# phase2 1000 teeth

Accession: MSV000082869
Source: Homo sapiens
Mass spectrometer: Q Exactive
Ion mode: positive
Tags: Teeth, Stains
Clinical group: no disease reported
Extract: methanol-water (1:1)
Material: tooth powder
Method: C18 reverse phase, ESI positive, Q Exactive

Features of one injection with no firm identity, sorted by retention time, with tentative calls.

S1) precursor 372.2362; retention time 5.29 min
83.0854 63 C6H11+
87.0439 9 C4H7O2+
97.1009 21 C7H13+
111.0437 25 C6H7O2+
125.0594 17 C7H9O2+
143.0698 12 C7H11O3+
155.0806 16
171.0647 100 C8H11O4+
217.0702 99 C9H13O6+ loss of C10H21N
355.2107 37 C19H31O6+ loss of NH3
What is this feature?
Tentative composition C19H34NO6+. Confidence 0.60.

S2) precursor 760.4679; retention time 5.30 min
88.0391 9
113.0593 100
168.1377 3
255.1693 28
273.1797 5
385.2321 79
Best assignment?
Low-mass fragments fit 113.0593 C6H9O2+, 88.0391 C3H6NO2+.

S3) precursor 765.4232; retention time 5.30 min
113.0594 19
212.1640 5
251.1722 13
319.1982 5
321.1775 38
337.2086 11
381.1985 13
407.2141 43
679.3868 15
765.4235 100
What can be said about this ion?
Low-mass fragments fit 113.0594 C6H9O2+.

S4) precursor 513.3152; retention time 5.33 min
87.0439 11 C4H7O2+
88.0391 11 C3H6NO2+
111.0801 4 C7H11O+
113.0593 97 C6H9O2+
135.0436 15 C8H7O2+
143.0699 46 C7H11O3+
155.1062 100 C9H15O2+
173.0956 32 C12H13O+
255.1695 24 C13H23N2O3+
385.2323 27 C19H33N2O6+ loss of C7H12O2
Identity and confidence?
Tentative composition C26H45N2O8+. Confidence 0.51.

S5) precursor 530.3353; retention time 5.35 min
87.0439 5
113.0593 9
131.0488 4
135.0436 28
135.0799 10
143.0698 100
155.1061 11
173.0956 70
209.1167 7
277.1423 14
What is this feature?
Low-mass fragments fit 155.1061 C9H15O2+, 143.0698 C7H11O3+, 135.0799 C9H11O+, 113.0593 C6H9O2+, 87.0439 C4H7O2+.

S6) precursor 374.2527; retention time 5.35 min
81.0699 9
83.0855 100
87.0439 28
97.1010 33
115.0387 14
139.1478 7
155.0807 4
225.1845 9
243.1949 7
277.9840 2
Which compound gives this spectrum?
Ranked ion formulas (unconfirmed): C19H36NO6+ 0.82. Assuming C19H36NO6+: fragment formulas: 243.1949 C14H27O3+, 225.1845 C14H25O2+, 139.1478 C10H19+, 115.0387 C5H7O3+, 97.1010 C7H13+, 87.0439 C4H7O2+, 83.0855 C6H11+, 81.0699 C6H9+.

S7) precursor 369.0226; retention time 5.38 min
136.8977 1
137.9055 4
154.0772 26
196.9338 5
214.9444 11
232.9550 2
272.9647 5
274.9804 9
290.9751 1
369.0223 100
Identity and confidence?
Reads as inorganic or metal-containing ion. Confidence 0.80.

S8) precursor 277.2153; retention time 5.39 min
79.0542 25 C6H7+ loss of C12H22O2
81.0698 25 C6H9+ loss of C12H20O2
93.0697 43 C7H9+ loss of C11H20O2
95.0489 17 C6H7O+ loss of C12H22O
105.0696 16 C8H9+ loss of C10H20O2
107.0852 28 C8H11+ loss of C10H18O2
143.0699 54
151.1114 18 C10H15O+ loss of C8H14O
161.1321 19 C12H17+ loss of C6H12O2
277.2153 100 precursor
What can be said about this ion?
Ion formula C18H29O2+; adduct and structure open. Confidence 1.00.

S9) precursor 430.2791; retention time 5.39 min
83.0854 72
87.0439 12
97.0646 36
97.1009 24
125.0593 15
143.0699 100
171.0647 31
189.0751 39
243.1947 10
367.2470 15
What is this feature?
Ranked ion formulas (unconfirmed): C22H40NO7+ 0.72. Top candidate: [M+NH4]+ of C22H36O7. Assuming C22H40NO7+: fragment formulas: 367.2470 C21H35O5+, 243.1947 C14H27O3+, 189.0751 C8H13O5+, 171.0647 C8H11O4+, 143.0699 C7H11O3+, 125.0593 C7H9O2+, 97.1009 C7H13+, 97.0646 C6H9O+, 87.0439 C4H7O2+, 83.0854 C6H11+.

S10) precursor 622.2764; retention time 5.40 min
87.0439 5 C4H7O2+
135.0800 10 C9H11O+
143.0699 100 C7H11O3+
173.0956 14 C12H13O+
209.0723 11 C12H14ClO+
259.1319 4
277.1424 9 C16H21O4+
351.1349 3
369.1455 10 C19H26ClO5+
587.2390 4
Best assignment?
Ion C32H45ClNO9+, likely [M+NH4]+ of C32H41ClO9; structure open. Confidence 0.89.
Possible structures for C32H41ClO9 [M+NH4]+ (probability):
  C=C(C)C(=O)OCC(O)COc1ccc(C(C)(C)c2ccc(OCC(CCl)OCC(O)COC(=O)C(=C)C)cc2)cc1 (in silico) (0.12)
  something else (0.88)

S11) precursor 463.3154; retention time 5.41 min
113.0594 100 C6H9O2+
138.1273 4
166.1223 8 C10H16NO+
305.2576 3
333.2527 48 C20H33N2O2+ loss of C6H10O3
463.3159 39 precursor
Which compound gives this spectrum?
Ion C26H43N2O5+, likely [M+H]+ of C26H42N2O5; structure open. Confidence 0.73.

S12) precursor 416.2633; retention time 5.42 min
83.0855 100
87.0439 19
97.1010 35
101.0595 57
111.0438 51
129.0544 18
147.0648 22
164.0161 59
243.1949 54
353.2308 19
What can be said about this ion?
Low-mass fragments fit 147.0648 C6H11O4+, 129.0544 C6H9O3+, 111.0438 C6H7O2+, 101.0595 C5H9O2+, 97.1010 C7H13+, 87.0439 C4H7O2+, 83.0855 C6H11+.

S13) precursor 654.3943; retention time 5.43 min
88.0391 3
113.0593 100 C6H9O2+
177.1269 4 C12H17O+
207.1373 2
221.1532 3
249.1478 14 C15H21O3+
255.1694 11 C13H23N2O3+
279.1580 12 C16H23O4+
385.2324 14 C19H33N2O6+
Which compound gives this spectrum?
Tentative composition C33H56N3O10+. Confidence 0.80.

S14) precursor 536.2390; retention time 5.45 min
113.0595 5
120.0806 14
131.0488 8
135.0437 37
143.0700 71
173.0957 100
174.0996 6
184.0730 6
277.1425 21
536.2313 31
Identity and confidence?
Low-mass fragments fit 143.0700 C7H11O3+, 120.0806 C8H10N+, 113.0595 C6H9O2+.

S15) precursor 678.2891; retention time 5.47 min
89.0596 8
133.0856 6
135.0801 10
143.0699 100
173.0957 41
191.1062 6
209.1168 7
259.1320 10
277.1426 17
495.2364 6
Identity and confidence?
Low-mass fragments fit 143.0699 C7H11O3+, 135.0801 C9H11O+, 133.0856 C6H13O3+, 89.0596 C4H9O2+. Ranked ion formulas (unconfirmed): C37H44NO11+ 0.31.

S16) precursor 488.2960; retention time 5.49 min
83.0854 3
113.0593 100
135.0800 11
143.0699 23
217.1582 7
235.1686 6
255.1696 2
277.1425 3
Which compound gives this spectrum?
Low-mass fragments fit 143.0699 C7H11O3+, 135.0800 C9H11O+, 113.0593 C6H9O2+. Ranked ion formulas (unconfirmed): C26H43NNaO6+ 0.14.

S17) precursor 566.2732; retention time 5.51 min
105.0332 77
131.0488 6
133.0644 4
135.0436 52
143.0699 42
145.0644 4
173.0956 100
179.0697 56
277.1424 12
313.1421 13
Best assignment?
Ranked ion formulas (unconfirmed): C32H40NO8+ 0.75. Assuming C32H40NO8+: main product ions: 313.1421 C19H21O4+, 277.1424 C16H21O4+, 179.0697 C10H11O3+, 173.0956 C12H13O+, 143.0699 C7H11O3+, 135.0436 C8H7O2+, 131.0488 C9H7O+, 105.0332 C7H5O+.

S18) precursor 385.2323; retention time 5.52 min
83.0853 2
88.0390 34 C3H6NO2+
99.0800 4 C6H11O+
113.0592 100 C6H9O2+
127.0748 9 C7H11O2+
131.0698 2
212.1637 5 C12H22NO2+ loss of C7H11NO4
255.1692 42 C13H23N2O3+ loss of C6H10O3
385.2318 94 precursor
Identity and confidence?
[M+H]+ of C19H32N2O6; a weak lead is C=C(C)C(=O)OCCOC(=O)NC1CC(C)(C)CC(C)(CNC(=O)OC)C1 or something close to it. Likely class: Carboxylic acids and derivatives. Confidence 0.51.
Possible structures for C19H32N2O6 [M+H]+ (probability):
  C=C(C)C(=O)OCCOC(=O)NC1CC(C)(C)CC(C)(CNC(=O)OC)C1 (0.41)
  C=C(C)C(=O)OCCOC(=O)NCC1(C)CC(NC(=O)OC)CC(C)(C)C1 (in silico) (0.08)
  something else (0.51)

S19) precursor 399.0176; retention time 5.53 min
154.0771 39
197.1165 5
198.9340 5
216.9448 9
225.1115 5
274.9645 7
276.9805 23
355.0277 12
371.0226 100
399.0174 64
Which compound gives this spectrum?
Mass differences fit CO to 371.0226, CO2 to 355.0277.

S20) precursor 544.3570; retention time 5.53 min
83.0853 18 C6H11+
87.0438 9 C4H7O2+
88.0390 9 C3H6NO2+
107.0851 6 C8H11+
113.0592 80 C6H9O2+
125.0955 3
169.1216 100 C10H17O2+
255.1692 21 C13H23N2O3+
385.2319 43 C19H33N2O6+ loss of C8H17NO2
Identity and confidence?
Tentative composition C27H50N3O8+. Confidence 0.53.

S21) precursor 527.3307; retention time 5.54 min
83.0854 23 C6H11+
87.0438 11 C4H7O2+
88.0391 13 C3H6NO2+
107.0852 8 C8H11+
109.1008 3
113.0593 97 C6H9O2+
125.0956 4
169.1217 100 C10H17O2+
255.1693 25 C13H23N2O3+
385.2321 37 C19H33N2O6+ loss of C8H14O2
What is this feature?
Tentative composition C27H47N2O8+. Confidence 0.61.

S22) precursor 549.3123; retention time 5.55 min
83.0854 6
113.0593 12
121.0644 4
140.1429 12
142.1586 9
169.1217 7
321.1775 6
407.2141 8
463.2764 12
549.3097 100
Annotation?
Low-mass fragments fit 169.1217 C10H17O2+, 142.1586 C9H20N+, 140.1429 C9H18N+, 121.0644 C8H9O+, 113.0593 C6H9O2+, 83.0854 C6H11+.

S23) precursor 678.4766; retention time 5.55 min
85.1010 20 C6H13+
87.0438 22 C4H7O2+
89.0594 100 C4H9O2+
121.0644 18 C8H9O+
133.0854 69 C6H13O3+
147.0799 11 C10H11O+
165.0905 11 C10H13O2+
177.1116 19 C8H17O4+
247.2048 26 C17H27O+
291.2305 33 C19H31O2+
Best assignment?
[M+NH4]+ of C35H64O11; a weak lead is CCCCCCCCCc1ccc(OCCOCCOCCOCCOCCOCCOCCOCCOCCOCCO)cc1 or something close to it. Likely class: Phenol ethers. Confidence 0.52.
Possible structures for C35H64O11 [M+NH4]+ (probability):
  CCCCCCCCCc1ccc(OCCOCCOCCOCCOCCOCCOCCOCCOCCOCCO)cc1 (0.18)
  CCCCCCC(C)(C)c1ccc(OCCOCCOCCOCCOCCOCCOCCOCCOCCOCCO)cc1 (0.14)
  CC(C)CC(C)CC(C)c1ccc(OCCOCCOCCOCCOCCOCCOCCOCCOCCOCCO)cc1 (0.06)
  something else (0.62)

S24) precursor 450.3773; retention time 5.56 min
83.0854 4
113.0592 6 C6H9O2+
145.1218 100 C8H17O2+
202.1215 6
210.1478 5 C12H20NO2+
219.1738 10 C15H23O+
228.1585 4
250.1408 6
447.3449 8
448.3494 4
Annotation?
Tentative composition C24H52NO6+. A better scan would help confirm this. Confidence 0.87.

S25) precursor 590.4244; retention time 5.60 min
85.1010 22 C6H13+
87.0438 15 C4H7O2+
89.0594 100
121.0644 30 C8H9O+
133.0854 75
147.0799 14 C10H11O+
165.0905 21 C10H13O2+
177.1116 21
247.2048 30 C17H27O+
291.2305 44 C19H31O2+
What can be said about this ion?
[M+NH4]+ of C31H56O9; a weak lead is CCCCCCCCCc1ccc(OCCOCCOCCOCCOCCOCCOCCOCCO)cc1 or something close to it. Likely class: Phenol ethers. Confidence 0.52.
Possible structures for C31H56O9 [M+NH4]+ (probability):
  CCCCCCCCCc1ccc(OCCOCCOCCOCCOCCOCCOCCOCCO)cc1 (0.30)
  CCCCCCC(C)(C)c1ccc(OCCOCCOCCOCCOCCOCCOCCOCCO)cc1 (0.20)
  something else (0.50)

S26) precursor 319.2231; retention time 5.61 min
81.0698 12 C6H9+
93.0696 22 C7H9+
95.0852 11 C7H11+
107.0852 26 C8H11+
119.0852 14 C9H11+
121.1007 14 C9H13+ loss of C9H19NaO3
168.1378 29
189.1632 10 C14H21+ loss of C4H11NaO3
257.1852 15
319.2230 100 precursor
Annotation?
Ion formula C18H32NaO3+; adduct and structure open. This ion alone may not settle the call. Confidence 0.95.

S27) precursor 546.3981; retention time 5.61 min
85.1010 24 C6H13+
89.0594 100
121.0643 41 C8H9O+
133.0854 76
165.0905 29 C10H13O2+
177.1116 21
247.2047 29 C17H27O+
291.2305 38 C19H31O2+
403.2313 20 C20H35O8+ loss of C9H21N
529.3716 20 C29H53O8+ loss of NH3
What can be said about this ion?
[M+NH4]+ of C29H52O8; a weak lead is CCCCCCCCCc1ccc(OCCOCCOCCOCCOCCOCCOCCO)cc1 or something close to it. Likely class: Benzene and substituted derivatives. Confidence 0.52.
Possible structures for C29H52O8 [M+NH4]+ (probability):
  CCCCCCCCCc1ccc(OCCOCCOCCOCCOCCOCCOCCO)cc1 (0.22)
  CCCCCCC(C)(C)c1ccc(OCCOCCOCCOCCOCCOCCOCCO)cc1 (0.18)
  something else (0.60)

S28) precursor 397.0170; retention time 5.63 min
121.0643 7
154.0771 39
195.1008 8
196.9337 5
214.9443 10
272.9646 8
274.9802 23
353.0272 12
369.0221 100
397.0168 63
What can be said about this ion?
Mass differences fit CO to 369.0221, CO2 to 353.0272. Low-mass fragments fit 121.0643 C8H9O+.

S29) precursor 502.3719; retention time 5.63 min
85.1010 20 C6H13+
89.0595 100
121.0644 56 C8H9O+
133.0854 72
165.0905 47 C10H13O2+
177.1117 20
247.2048 27 C17H27O+
291.2306 42
359.2054 53 C18H31O7+ loss of C9H21N
485.3457 28 C27H49O7+ loss of NH3
Best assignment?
[M+NH4]+ of C27H48O7; a weak lead is CCCCCCCCCc1ccc(OCCOCCOCCOCCOCCOCCO)cc1 or something close to it. Confidence 0.51.
Possible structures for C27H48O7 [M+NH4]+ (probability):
  CCCCCCC(C)(C)c1ccc(OCCOCCOCCOCCOCCOCCO)cc1 (0.21)
  CCCCCCCCCc1ccc(OCCOCCOCCOCCOCCOCCO)cc1 (0.14)
  something else (0.65)

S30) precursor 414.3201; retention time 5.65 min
85.1010 17 C6H13+
89.0595 42
111.0801 38 C7H11O+
121.0644 63 C8H9O+
133.0854 24
137.0592 17 C8H9O2+
155.0697 28 C8H11O3+
165.0905 44 C10H13O2+
209.1165 12 C12H17O3+
271.1529 100 C14H23O5+ loss of C9H21N
What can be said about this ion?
Ion C23H44NO5+, likely [M+NH4]+ of C23H40O5; structure open. Confidence 0.96.
Possible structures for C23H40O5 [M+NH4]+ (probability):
  CCCCCCC(C)(C)c1ccc(OCCOCCOCCOCCO)cc1 (0.30)
  something else (0.70)

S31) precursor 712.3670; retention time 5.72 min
87.0438 4
135.0799 9 C9H11O+
143.0697 100 C7H11O3+
173.0954 35 C12H13O+
191.1058 5 C12H15O2+
209.1164 8 C12H17O3+
259.1317 6 C16H19O3+
277.1421 13 C16H21O4+
305.1519 4
495.2358 9 C29H35O7+
What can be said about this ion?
Tentative composition C37H55NNaO11+. This ion alone may not settle the call. Confidence 0.55.

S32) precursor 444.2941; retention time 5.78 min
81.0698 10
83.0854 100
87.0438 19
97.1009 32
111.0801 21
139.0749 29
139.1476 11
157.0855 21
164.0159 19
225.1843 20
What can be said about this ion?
Ranked ion formulas (unconfirmed): C23H42NO7+ 0.89. Assuming C23H42NO7+: main product ions: 225.1843 C14H25O2+, 157.0855 C8H13O3+, 139.1476 C10H19+, 139.0749 C8H11O2+, 111.0801 C7H11O+, 97.1009 C7H13+, 87.0438 C4H7O2+, 83.0854 C6H11+, 81.0698 C6H9+.

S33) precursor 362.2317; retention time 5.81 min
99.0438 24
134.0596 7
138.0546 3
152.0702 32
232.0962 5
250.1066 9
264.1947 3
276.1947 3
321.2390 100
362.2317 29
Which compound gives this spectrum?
Ion C21H32NO4+, likely [M+H]+ of C21H31NO4; structure open. Much of the strong signal is not assigned to this ion.

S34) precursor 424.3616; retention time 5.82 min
85.1011 17 C6H13+
89.0596 100
97.1010 5 C7H13+
107.0700 4
133.0856 56
151.0961 4 C6H15O4+
177.1117 11
239.1483 22 C10H23O6+ loss of C12H27N
257.2469 6
407.3358 28 C22H47O6+ loss of NH3
What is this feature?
Likely Laureth-5, CCCCCCCCCCCCOCCOCCOCCOCCOCCO or a close isomer (C22H46O6, [M+NH4]+). Likely class: Organooxygen compounds. Confidence 0.82.
Possible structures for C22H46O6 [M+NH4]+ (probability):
  Laureth-5, CCCCCCCCCCCCOCCOCCOCCOCCOCCO (0.82)
  something else (0.18)
